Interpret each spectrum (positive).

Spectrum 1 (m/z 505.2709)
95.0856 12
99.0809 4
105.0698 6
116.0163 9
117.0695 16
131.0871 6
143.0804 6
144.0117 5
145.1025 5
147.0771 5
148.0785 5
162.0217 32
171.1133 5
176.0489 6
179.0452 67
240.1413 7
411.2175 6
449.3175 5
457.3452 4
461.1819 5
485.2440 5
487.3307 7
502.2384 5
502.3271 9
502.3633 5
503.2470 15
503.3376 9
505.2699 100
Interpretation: Fragments with one fitting formula: 105.0698 C8H9+, 95.0856 C7H11+. No formula scored well. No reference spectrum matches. Eluted at 6.5 min.

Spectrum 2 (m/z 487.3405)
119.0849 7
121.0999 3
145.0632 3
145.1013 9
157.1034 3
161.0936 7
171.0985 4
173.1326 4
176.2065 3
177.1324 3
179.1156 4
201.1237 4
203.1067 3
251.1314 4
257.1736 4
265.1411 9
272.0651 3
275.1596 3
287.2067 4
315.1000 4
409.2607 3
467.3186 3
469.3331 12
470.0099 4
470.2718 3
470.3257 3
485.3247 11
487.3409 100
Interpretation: Tentative composition C30H47O5+. Eluted at 6.5 min.

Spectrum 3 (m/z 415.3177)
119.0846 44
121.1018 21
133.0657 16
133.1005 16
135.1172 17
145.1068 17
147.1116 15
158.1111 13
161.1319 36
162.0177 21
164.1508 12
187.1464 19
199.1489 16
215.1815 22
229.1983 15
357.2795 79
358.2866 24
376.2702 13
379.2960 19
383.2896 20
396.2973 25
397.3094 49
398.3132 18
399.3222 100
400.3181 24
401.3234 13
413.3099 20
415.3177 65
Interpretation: Tentative composition C27H43O3+. A better scan would help confirm this. Eluted at 6.6 min.
Annotated peaks: 119.0846 C9H11+ | 121.1018 C9H13+ | 133.0657 C9H9O+ | 133.1005 C10H13+ | 135.1172 C10H15+ | 161.1319 C12H17+ | 187.1464 C14H19+ | 199.1489 C15H19+ | 357.2795 C24H37O2+ (loss of C3H6O) | 379.2960 C27H39O+ (loss of 2 H2O) | 383.2896 C26H39O2+ (loss of CH4O) | 397.3094 C27H41O2+ (loss of H2O) | 415.3177 precursor

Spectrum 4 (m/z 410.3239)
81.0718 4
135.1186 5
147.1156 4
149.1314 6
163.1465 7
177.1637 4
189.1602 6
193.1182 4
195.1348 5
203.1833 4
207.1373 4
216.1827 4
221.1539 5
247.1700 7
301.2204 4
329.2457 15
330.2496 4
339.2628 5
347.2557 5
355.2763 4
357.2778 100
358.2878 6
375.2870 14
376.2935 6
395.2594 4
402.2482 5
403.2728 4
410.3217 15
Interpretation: Tentatively ChenoDeoxyCholic acid, CC(CCC(=O)O)C1CCC2C3C(O)CC4CC(O)CCC4(C)C3CCC12C or a related isomer (C24H40O4, [M+NH4]+). Likely class: Steroids and steroid derivatives. Eluted at 6.7 min.
Annotated peaks: 147.1156 C11H15+ | 149.1314 C11H17+ | 163.1465 C12H19+ | 177.1637 C13H21+ | 195.1348 C12H19O2+ | 207.1373 C13H19O2+ | 221.1539 C14H21O2+ | 329.2457 C22H33O2+ (loss of C2H11NO2) | 339.2628 C24H35O+ (loss of H9NO3) | 347.2557 C22H35O3+ (loss of C2H9NO) | 357.2778 C24H37O2+ (loss of 2 H2O + NH3) | 375.2870 C24H39O3+ (loss of H2O + NH3) | 410.3217 precursor
Structure candidates for C24H40O4 [M+NH4]+, most likely first: ChenoDeoxyCholic acid, CC(CCC(=O)O)C1CCC2C3C(O)CC4CC(O)CCC4(C)C3CCC12C, p=0.07 | Hyodeoxycholic acid, CC(CCC(=O)O)C1CCC2C3CC(O)C4CC(O)CCC4(C)C3CCC12C, p=0.05 | CC(CC(=O)O)C1CCC2C3CC(O)CC4CC(O)CCC4(C)C3CCC12C, p=0.05 | Deoxycholic acid, CC(CCC(=O)O)C1CCC2C3CCC4CC(O)CCC4(C)C3CC(O)C12C, p=0.03 | Isodeoxycholic acid, CC(CCC(=O)O)C1CCC2C3C(O)CC4CCCCC4(C)C3CC(O)C12C, p=0.03 | not listed, p=0.77

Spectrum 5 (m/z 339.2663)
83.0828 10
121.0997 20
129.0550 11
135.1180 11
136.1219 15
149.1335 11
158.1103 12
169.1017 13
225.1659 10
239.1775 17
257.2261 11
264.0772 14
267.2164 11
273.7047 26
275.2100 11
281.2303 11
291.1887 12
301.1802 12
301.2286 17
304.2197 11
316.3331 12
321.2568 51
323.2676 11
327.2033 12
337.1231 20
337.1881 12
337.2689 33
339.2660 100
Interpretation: Tentative composition C24H35O+. A better scan would help confirm this. Eluted at 6.8 min.

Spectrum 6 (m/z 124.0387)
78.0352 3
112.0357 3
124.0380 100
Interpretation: Tentative composition C6H6NO2+. A better scan would help confirm this. Eluted at 6.9 min.

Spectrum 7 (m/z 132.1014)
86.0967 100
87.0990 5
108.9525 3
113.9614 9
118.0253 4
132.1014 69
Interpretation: Tentatively Leucine, CC(C)CC(N)C(=O)O or a related isomer (C6H13NO2, [M+H]+). Likely class: Carboxylic acids and derivatives. Eluted at 6.9 min.
Annotated peaks: 86.0967 C5H12N+ (loss of CH2O2) | 132.1014 precursor
Structure candidates for C6H13NO2 [M+H]+, most likely first: Leucine, CC(C)CC(N)C(=O)O, p=0.61 | Isoleucine, CCC(C)C(N)C(=O)O, p=0.07 | not listed, p=0.32

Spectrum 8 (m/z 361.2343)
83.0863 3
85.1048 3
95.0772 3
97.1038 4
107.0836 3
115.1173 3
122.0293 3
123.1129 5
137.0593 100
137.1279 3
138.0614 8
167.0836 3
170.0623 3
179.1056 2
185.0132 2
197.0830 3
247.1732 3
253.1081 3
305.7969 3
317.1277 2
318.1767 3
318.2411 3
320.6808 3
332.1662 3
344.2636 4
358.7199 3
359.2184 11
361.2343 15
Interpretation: Likely formula C22H32O4 ([M+H]+, ion C22H33O4+). Eluted at 7.0 min.
Annotated peaks: 137.0593 C8H9O2+ | 361.2343 precursor

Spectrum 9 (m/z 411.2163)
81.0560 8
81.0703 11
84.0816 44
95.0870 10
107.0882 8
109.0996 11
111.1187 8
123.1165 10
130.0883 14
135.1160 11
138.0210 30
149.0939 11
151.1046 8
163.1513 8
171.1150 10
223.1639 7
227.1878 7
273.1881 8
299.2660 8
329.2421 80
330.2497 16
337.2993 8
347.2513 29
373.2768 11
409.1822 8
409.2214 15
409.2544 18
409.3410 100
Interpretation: Fragments with one fitting formula: 84.0816 C5H10N+, 81.0703 C6H9+. Often a marker: 84.0816 (lysine or pipecolate immonium); isomers are possible. No formula scored well. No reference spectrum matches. Eluted at 7.0 min.

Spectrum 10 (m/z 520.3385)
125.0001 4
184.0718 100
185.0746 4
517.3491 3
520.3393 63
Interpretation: Likely formula C26H50NO7P ([M+H]+, ion C26H51NO7P+). Likely class: Glycerophospholipids. Eluted at 7.0 min.
Annotated peaks: 125.0001 C2H6O4P+ | 184.0718 C5H15NO4P+ | 520.3393 precursor

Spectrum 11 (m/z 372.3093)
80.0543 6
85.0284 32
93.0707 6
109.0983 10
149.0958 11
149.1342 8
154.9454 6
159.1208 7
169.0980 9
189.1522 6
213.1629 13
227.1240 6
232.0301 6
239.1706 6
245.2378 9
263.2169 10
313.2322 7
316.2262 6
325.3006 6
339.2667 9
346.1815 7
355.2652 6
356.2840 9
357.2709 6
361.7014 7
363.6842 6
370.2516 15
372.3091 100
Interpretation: Composition C21H42NO4+; not identified further. A better scan would help confirm this. Eluted at 7.0 min.

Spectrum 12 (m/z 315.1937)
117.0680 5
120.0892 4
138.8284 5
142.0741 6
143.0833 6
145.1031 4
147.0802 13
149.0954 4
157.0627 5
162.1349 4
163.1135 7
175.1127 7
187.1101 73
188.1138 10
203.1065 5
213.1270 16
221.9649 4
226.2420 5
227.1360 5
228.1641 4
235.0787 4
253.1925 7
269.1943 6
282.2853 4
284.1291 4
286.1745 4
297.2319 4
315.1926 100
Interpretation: Tentatively CC(C)c1ccc2c(c1)C(=O)CC1C(C)(C(=O)O)CCCC21C or a related isomer (C20H26O3, [M+H]+). Eluted at 7.0 min.
Annotated peaks: 117.0680 C9H9+ | 143.0833 C11H11+ | 147.0802 C10H11O+ | 149.0954 C10H13O+ | 157.0627 C11H9O+ | 175.1127 C12H15O+ | 187.1101 C13H15O+ | 203.1065 C13H15O2+ | 213.1270 C15H17O+ | 253.1925 C19H25+ (loss of CH2O3) | 315.1926 precursor
Structure candidates for C20H26O3 [M+H]+, most likely first: CC(C)c1ccc2c(c1)C(=O)CC1C(C)(C(=O)O)CCCC21C, p=0.43 | not listed, p=0.57

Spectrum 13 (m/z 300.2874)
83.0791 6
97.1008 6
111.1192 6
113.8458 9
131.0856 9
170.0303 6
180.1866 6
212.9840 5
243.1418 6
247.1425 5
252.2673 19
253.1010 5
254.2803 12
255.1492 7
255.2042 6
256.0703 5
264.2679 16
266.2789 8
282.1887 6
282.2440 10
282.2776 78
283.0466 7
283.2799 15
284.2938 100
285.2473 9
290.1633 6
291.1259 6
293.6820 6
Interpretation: Likely formula C18H37NO2 ([M+H]+, ion C18H38NO2+). Eluted at 7.1 min.
Annotated peaks: 97.1008 C7H13+ | 252.2673 C17H34N+ (loss of CH4O2) | 254.2803 C17H36N+ (loss of CH2O2) | 264.2679 C18H34N+ (loss of 2 H2O) | 282.2776 C18H36NO+ (loss of H2O)

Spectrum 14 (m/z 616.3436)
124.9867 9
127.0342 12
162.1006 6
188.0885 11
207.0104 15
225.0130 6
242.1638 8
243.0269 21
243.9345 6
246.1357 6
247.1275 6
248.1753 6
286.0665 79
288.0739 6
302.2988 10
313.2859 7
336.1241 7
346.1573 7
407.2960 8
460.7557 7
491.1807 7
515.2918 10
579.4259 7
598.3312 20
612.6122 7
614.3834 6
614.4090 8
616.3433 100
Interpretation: Likely formula C27H54NO12P ([M+H]+, ion C27H55NO12P+). A better scan would help confirm this. Eluted at 7.1 min.
Annotated peaks: 207.0104 C6H7O8+ | 225.0130 C6H10O7P+ | 313.2859 C23H37+ | 346.1573 C12H29NO8P+ | 407.2960 C21H43O7+ | 598.3312 C27H53NO11P+ (loss of H2O) | 616.3433 precursor

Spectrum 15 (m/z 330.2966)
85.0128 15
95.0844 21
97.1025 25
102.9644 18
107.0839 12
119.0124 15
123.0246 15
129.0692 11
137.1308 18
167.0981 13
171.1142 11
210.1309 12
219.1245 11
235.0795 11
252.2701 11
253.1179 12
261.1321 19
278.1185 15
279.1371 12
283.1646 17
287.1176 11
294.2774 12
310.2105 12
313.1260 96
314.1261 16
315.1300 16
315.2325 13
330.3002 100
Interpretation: Tentative composition C19H40NO3+. A better scan would help confirm this. Much of the strong signal is not assigned to this ion. Eluted at 7.2 min.

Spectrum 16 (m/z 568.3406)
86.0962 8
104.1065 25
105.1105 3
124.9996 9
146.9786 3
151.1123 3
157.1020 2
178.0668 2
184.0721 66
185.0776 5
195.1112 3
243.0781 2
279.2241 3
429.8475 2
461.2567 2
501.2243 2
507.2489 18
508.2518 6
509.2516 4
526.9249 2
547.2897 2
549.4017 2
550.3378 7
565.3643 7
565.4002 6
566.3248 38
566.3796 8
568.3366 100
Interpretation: Probably LPC 22:6, C30H50NO7P, as [M+H]+. Eluted at 7.2 min.
Annotated peaks: 86.0962 C5H12N+ | 104.1065 C5H14NO+ | 124.9996 C2H6O4P+ | 151.1123 C10H15O+ | 184.0721 C5H15NO4P+ | 568.3366 precursor

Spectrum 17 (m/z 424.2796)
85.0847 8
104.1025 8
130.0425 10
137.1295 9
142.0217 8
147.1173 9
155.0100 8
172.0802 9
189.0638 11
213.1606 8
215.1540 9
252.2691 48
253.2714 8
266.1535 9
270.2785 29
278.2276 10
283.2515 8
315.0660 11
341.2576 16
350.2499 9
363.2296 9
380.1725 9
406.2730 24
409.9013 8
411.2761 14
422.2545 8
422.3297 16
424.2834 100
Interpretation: Tentative composition C20H43NO6P+. A better scan would help confirm this. Eluted at 7.2 min.
Annotated peaks: 147.1173 C11H15+ | 155.0100 C3H8O5P+ | 213.1606 C16H21+ | 252.2691 C17H34N+ | 270.2785 C17H36NO+ | 363.2296 C18H36O5P+ (loss of C2H7NO) | 406.2730 C20H41NO5P+ (loss of H2O) | 424.2834 precursor

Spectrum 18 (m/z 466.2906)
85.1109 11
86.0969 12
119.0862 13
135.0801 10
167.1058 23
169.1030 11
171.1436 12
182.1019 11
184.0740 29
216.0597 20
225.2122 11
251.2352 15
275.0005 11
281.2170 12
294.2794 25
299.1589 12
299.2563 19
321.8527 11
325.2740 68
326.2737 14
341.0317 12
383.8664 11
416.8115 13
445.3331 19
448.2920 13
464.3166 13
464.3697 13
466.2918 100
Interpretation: Tentative composition C22H45NO7P+. Eluted at 7.3 min.
Annotated peaks: 86.0969 C5H12N+ | 119.0862 C9H11+ | 135.0801 C9H11O+ | 167.1058 C10H15O2+ | 216.0597 C5H15NO6P+ | 251.2352 C17H31O+ | 294.2794 C19H36NO+ | 299.1589 C12H28O6P+ | 299.2563 C18H35O3+ | 325.2740 C20H37O3+ | 466.2918 precursor

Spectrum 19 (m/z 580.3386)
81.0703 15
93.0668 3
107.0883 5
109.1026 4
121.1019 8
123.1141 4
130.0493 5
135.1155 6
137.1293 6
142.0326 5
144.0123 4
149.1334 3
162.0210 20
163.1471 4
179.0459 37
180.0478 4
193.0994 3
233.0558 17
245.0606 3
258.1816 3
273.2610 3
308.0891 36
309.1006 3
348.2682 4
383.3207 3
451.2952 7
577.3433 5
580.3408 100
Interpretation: Tentatively CC(C)=CCCC(C)=CCCC(C)=CCCC(C)=CCSCC(NC(=O)CCC(N)C(=O)O)C(=O)NCC(=O)O or a related isomer (C30H49N3O6S, [M+H]+). Likely class: Carboxylic acids and derivatives. Eluted at 7.3 min.
Annotated peaks: 81.0703 C6H9+ | 93.0668 C2H9N2O2+ | 121.1019 C9H13+ | 130.0493 C5H8NO3+ | 135.1155 C10H15+ | 144.0123 C5H6NO2S+ | 149.1334 C11H17+ | 162.0210 C5H8NO3S+ | 163.1471 C12H19+ | 273.2610 C17H37S+ | 451.2952 C25H43N2O3S+ | 580.3408 precursor
Structure candidates for C30H49N3O6S [M+H]+, most likely first: CC(C)=CCCC(C)=CCCC(C)=CCCC(C)=CCSCC(NC(=O)CCC(N)C(=O)O)C(=O)NCC(=O)O, p=0.62 | CC(C)=CCCC(C)=CCCC(C)=CCCC(C)=CCNC(CCC(=O)NC(CS)C(=O)NCC(=O)O)C(=O)O, p=0.09 | not listed, p=0.29

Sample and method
Species: Mus musculus
Instrument: maXis
Preparation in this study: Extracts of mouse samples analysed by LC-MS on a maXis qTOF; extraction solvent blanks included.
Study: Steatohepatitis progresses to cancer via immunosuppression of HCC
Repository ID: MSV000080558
